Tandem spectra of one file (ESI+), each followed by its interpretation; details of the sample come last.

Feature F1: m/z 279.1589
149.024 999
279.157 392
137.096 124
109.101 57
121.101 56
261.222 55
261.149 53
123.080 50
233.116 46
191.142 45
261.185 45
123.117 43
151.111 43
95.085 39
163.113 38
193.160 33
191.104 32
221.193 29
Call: Ion C16H23O4+, likely [M+H]+ of C16H22O4; structure open. Class: Benzene and substituted derivatives. Confidence 0.94. Elutes at 449 s.
Peaks: 109.101 C8H13+ (C8H10O4 lost); 121.101 C9H13+ (C7H10O4 lost); 123.080 C8H11O+ (C8H12O3 lost); 123.117 C9H15+ (C7H8O4 lost); 137.096 C9H13O+ (C7H10O3 lost); 149.024 C8H5O3+ (C8H18O lost); 151.111 C10H15O+ (C6H8O3 lost); 261.149 C16H21O3+ (H2O lost); 279.157 C16H23O4+ (precursor)
Candidates for C16H22O4 [M+H]+, with the chance of each: Dibutyl phthalate, CCCCOC(=O)c1ccccc1C(=O)OCCCC (30%); Diisobutyl phthalate, CC(C)COC(=O)c1ccccc1C(=O)OCC(C)C (7%); MEHP, CCCCC(CC)COC(=O)c1ccccc1C(=O)O (5%); not listed (58%)

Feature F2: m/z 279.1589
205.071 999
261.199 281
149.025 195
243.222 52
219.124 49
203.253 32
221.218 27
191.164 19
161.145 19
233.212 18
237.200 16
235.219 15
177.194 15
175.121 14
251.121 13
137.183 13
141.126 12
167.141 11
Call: Ion formula C16H23O4+; adduct and structure open. This scan alone may not settle the call. Some main peaks are unassigned, so the spectrum may be mixed. Elutes at 449 s.

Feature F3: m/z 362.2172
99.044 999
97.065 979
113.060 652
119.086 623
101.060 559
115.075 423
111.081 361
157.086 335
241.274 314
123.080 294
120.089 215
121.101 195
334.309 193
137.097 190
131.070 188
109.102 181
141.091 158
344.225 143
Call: Ion formula probably C17H32NO7+. Confidence 0.59. Elutes at 449 s.
Peaks: 97.065 C6H9O+; 99.044 C5H7O2+; 101.060 C5H9O2+; 109.102 C8H13+; 111.081 C7H11O+; 113.060 C6H9O2+; 115.075 C6H11O2+; 119.086 C9H11+; 121.101 C9H13+; 123.080 C8H11O+; 131.070 C6H11O3+; 137.097 C9H13O+; 141.091 C8H13O2+; 157.086 C8H13O3+

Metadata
Sample origin: Homo sapiens
Acquired on: LTQ Orbitrap Velos
Study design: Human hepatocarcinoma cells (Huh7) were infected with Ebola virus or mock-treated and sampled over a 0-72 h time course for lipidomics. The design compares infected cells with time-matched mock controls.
Run details: material: hepatocarcinoma cell line cells; time: 24 h; extract: chloroform/methanol lipid phase (MPLEx); method: lipidomics LC-MS/MS positive mode, LTQ Orbitrap Velos; treatment: mock infection (no virus)
Title: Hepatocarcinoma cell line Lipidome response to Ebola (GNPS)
